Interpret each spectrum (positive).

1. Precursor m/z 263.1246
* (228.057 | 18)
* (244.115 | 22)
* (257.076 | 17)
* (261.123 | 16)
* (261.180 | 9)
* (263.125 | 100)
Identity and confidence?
The ion is C13H20NaO4+. Another ion of the same compound would help confirm this. It comes off at 5.0 min.

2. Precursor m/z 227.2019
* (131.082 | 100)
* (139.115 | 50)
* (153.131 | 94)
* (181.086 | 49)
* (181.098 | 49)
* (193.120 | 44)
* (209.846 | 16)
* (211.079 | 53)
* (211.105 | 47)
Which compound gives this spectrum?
Best ion formula, uncertain: C14H27O2+. A better scan would help confirm this. It comes off at 5.0 min.

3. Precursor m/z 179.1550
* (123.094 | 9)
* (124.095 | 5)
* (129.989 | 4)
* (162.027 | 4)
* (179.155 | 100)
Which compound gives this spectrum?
The ion is C11H19N2+. A better scan would help confirm this. It comes off at 4.7 min.

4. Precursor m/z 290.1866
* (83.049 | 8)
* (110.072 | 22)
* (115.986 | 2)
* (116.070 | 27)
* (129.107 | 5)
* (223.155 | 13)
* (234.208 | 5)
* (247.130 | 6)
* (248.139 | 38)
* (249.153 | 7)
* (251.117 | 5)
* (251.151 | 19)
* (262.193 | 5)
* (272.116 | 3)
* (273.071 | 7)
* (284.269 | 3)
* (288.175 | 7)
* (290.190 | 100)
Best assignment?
Mass differences fit CO to 262.193, C3H6 to 248.139. By mass alone: 116.070 C5H10NO2+. Tentative formulas, best first: C14H29NO3P+ (score 0.47, explains 58%). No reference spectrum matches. It comes off at 4.2 min.

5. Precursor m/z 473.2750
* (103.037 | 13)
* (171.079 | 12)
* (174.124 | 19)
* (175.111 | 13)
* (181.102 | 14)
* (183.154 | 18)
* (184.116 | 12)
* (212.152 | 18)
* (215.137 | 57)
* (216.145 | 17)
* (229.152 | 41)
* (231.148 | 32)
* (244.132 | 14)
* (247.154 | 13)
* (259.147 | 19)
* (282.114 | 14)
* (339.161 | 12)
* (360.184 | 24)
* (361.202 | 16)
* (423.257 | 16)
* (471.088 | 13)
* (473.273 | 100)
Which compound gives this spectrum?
Best ion formula, uncertain: C25H37N4O5+. A better scan would help confirm this. It comes off at 3.8 min.
Assigned peaks: 174.124 C7H16N3O2+; 175.111 C12H15O+; 181.102 C14H13+; 215.137 C10H19N2O3+; 229.152 C11H21N2O3+; 259.147 C20H19+; 282.114 C17H16NO3+ (C8H21N3O2 lost); 339.161 C21H23O4+ (C4H14N4O lost); 423.257 C21H35N4O5+ (C4H2 lost); 473.273 C25H37N4O5+ (precursor)

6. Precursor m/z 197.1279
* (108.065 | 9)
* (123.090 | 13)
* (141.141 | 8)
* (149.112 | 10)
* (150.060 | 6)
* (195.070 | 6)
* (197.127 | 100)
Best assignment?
Best ion formula, uncertain: C10H17N2O2+. A better scan would help confirm this. It comes off at 3.8 min.

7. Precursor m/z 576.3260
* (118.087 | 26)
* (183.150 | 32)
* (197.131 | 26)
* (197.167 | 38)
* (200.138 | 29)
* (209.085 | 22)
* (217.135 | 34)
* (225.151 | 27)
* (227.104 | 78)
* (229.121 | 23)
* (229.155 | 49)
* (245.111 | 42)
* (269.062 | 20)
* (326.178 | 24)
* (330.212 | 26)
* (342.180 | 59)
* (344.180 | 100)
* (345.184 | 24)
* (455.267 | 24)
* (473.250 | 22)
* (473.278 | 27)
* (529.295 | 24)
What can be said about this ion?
By mass alone: 118.087 C5H12NO2+. No formula scored well. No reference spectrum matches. It comes off at 4.1 min.

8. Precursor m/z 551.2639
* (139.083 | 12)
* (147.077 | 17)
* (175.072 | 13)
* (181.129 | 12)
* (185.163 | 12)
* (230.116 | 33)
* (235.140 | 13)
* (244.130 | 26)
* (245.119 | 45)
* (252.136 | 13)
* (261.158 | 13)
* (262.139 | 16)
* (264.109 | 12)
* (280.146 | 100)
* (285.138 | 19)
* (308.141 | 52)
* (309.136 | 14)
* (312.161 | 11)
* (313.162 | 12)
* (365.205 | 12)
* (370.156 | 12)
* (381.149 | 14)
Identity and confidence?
C28H35N6O6+; most likely C28H34N6O6 as [M+H]+. No structure assigned. A better scan would help confirm this. It comes off at 4.5 min.
Assigned peaks: 147.077 C5H11N2O3+; 181.129 C5H17N4O3+; 235.140 C8H19N4O4+; 244.130 C10H18N3O4+; 262.139 C10H20N3O5+; 264.109 C11H14N5O3+; 280.146 C17H18N3O+; 285.138 C20H17N2+; 312.161 C19H22NO3+; 370.156 C23H20N3O2+ (C5H15N3O4 lost)

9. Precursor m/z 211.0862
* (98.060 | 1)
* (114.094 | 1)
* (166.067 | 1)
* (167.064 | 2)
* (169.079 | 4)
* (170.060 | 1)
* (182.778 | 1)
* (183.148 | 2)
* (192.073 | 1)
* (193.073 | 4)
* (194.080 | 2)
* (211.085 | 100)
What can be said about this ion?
Best ion formula, uncertain: C13H11N2O+. A better scan would help confirm this. It comes off at 4.3 min.

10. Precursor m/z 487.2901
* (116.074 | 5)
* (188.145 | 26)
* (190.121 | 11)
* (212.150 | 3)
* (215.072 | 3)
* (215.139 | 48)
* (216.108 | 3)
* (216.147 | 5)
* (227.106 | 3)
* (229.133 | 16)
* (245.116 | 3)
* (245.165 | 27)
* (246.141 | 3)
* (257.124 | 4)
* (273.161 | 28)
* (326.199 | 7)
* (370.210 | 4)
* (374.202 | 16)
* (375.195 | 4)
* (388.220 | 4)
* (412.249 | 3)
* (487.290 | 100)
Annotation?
Best ion formula, uncertain: C26H39N4O5+. It comes off at 3.8 min.
Assigned peaks: 188.145 C13H18N+; 190.121 C12H16NO+; 215.139 C10H19N2O3+; 227.106 C15H15O2+; 229.133 C14H17N2O+; 245.116 C15H17O3+; 245.165 C15H21N2O+; 257.124 C10H17N4O4+; 273.161 C16H21N2O2+; 370.210 C21H28N3O3+ (C5H11NO2 lost); 374.202 C20H28N3O4+ (C6H11NO lost); 388.220 C21H30N3O4+ (C5H9NO lost); 412.249 C25H34NO4+ (CH5N3O lost); 487.290 C26H39N4O5+ (precursor)

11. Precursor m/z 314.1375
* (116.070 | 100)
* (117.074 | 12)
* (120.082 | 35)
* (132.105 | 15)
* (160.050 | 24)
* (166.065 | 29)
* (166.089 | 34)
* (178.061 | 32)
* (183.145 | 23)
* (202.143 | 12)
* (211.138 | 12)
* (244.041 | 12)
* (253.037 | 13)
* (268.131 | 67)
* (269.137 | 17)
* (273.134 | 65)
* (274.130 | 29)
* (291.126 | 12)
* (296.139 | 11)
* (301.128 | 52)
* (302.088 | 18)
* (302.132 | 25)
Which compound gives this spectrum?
Best ion formula, uncertain: C18H20NO4+. It comes off at 4.1 min.
Chance of each structure for C18H19NO4 [M+H]+: 2-[[2-(4-methylphenoxy)acetyl]amino]-3-phenylpropanoic acid, Cc1ccc(OCC(=O)NC(Cc2ccccc2)C(=O)O)cc1: 0.07; O=C(O)C(Cc1ccccc1)N1C(=O)C2C3CCC(C3)C2C1=O: 0.07; 2-[[2-(3-methylphenoxy)acetyl]amino]-3-phenylpropanoic acid, Cc1cccc(OCC(=O)NC(Cc2ccccc2)C(=O)O)c1: 0.04; CC(Oc1ccccc1)C(=O)NC(Cc1ccccc1)C(=O)O (in silico): 0.04; not listed: 0.78
Assigned peaks: 116.070 C5H10NO2+ (C13H10O2 lost); 120.082 C8H10N+ (C10H10O4 lost); 166.065 C12H8N+ (C6H12O4 lost); 268.131 C17H18NO2+ (CH2O2 lost)

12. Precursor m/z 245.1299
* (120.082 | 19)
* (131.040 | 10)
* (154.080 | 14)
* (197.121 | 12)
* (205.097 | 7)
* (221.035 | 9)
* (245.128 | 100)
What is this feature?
Best ion formula, uncertain: C14H17N2O2+. A better scan would help confirm this. It comes off at 4.8 min.

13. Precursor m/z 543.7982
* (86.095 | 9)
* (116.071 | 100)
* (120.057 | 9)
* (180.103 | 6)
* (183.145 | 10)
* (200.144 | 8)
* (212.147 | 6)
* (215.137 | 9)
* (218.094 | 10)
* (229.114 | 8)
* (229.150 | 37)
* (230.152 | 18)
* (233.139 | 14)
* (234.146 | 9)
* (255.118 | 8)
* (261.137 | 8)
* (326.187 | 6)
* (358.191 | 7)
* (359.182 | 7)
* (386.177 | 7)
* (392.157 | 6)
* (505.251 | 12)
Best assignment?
By mass alone: 116.071 C5H10NO2+, 86.095 C5H12N+. No formula scored well. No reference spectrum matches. It comes off at 4.1 min.

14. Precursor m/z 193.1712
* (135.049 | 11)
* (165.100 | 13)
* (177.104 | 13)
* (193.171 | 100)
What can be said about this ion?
Best ion formula, uncertain: C12H21N2+. A better scan would help confirm this. It comes off at 4.7 min.

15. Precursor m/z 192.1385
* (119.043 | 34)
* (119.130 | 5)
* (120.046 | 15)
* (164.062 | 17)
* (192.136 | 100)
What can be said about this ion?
The ion is C12H18NO+. A better scan would help confirm this. It comes off at 4.2 min.

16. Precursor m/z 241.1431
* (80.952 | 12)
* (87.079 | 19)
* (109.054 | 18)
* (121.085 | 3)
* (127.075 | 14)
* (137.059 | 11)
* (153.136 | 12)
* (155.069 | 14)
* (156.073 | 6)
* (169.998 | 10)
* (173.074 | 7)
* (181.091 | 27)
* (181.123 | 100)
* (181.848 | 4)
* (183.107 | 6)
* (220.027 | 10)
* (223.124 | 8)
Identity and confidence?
Best ion formula, uncertain: C13H21O4+. Another ion of the same compound would help confirm this. It comes off at 5.0 min.
Assigned peaks: 87.079 C5H11O+ (C8H10O3 lost); 127.075 C7H11O2+ (C6H10O2 lost); 137.059 C8H9O2+ (C5H12O2 lost); 155.069 C8H11O3+ (C5H10O lost); 181.123 C11H17O2+ (C2H4O2 lost)

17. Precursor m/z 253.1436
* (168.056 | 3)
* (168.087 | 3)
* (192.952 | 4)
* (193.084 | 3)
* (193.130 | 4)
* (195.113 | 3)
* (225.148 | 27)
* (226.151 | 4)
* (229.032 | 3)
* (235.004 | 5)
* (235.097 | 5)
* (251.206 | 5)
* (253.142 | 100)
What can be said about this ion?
The ion is C14H21O4+. A better scan would help confirm this. It comes off at 5.0 min.

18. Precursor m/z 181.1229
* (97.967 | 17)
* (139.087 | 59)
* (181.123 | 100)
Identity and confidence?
Best ion formula, uncertain: C11H17O2+. A better scan would help confirm this. It comes off at 5.0 min.

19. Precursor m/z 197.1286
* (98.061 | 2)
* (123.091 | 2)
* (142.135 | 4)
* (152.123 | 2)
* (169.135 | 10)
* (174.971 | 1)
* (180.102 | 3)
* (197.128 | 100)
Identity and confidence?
Best ion formula, uncertain: C10H17N2O2+. It comes off at 4.8 min.
Chance of each structure for C10H16N2O2 [M+H]+: CCCC1NC(=O)C2CCCN2C1=O: 0.12; not listed: 0.88
Assigned peaks: 98.061 C5H8NO+ (C5H9NO lost); 123.091 C7H11N2+ (C3H6O2 lost); 169.135 C9H17N2O+ (CO lost); 180.102 C10H14NO2+ (NH3 lost); 197.128 C10H17N2O2+ (precursor)

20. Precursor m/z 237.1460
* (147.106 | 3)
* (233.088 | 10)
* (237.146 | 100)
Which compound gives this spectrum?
Best ion formula, uncertain: C14H21O3+. A better scan would help confirm this. It comes off at 5.0 min.

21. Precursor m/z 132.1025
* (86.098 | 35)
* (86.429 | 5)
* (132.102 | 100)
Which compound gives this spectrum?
C6H14NO2+; most likely C6H13NO2 as [M+H]+. No structure assigned. A better scan would help confirm this. It comes off at 4.8 min.
Chance of each structure for C6H13NO2 [M+H]+: Leucine, CC(C)CC(N)C(=O)O: 0.17; Isoleucine, CCC(C)C(N)C(=O)O: 0.03; not listed: 0.80
Assigned peaks: 86.098 C5H12N+ (CH2O2 lost); 132.102 C6H14NO2+ (precursor)

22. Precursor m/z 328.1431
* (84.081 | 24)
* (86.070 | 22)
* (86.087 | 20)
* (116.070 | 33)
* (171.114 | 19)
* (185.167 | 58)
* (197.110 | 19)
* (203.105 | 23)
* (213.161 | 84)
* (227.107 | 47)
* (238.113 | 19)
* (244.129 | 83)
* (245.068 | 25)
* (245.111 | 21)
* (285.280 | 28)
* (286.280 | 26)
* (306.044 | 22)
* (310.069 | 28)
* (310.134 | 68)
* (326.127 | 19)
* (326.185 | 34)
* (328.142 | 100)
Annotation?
Mass differences fit H2O to 310.134. By mass alone: 116.070 C5H10NO2+, 84.081 C5H10N+. Commonly read as 84.081 (lysine or pipecolate immonium), though other structures fit. No formula scored well. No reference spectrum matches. It comes off at 4.6 min.

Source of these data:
Sample origin: Staphylococcus saprophyticus
Mass spectrometer: maXis
Preparation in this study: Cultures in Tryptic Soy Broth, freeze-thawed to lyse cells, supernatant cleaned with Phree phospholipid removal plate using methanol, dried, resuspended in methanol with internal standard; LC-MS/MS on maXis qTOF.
Extract: methanol
Setting: healthy human skin isolate
Material: bacterial culture supernatant extract
Medium: Tryptic Soy Broth
Title: Staphylococcus healthy skin isolates
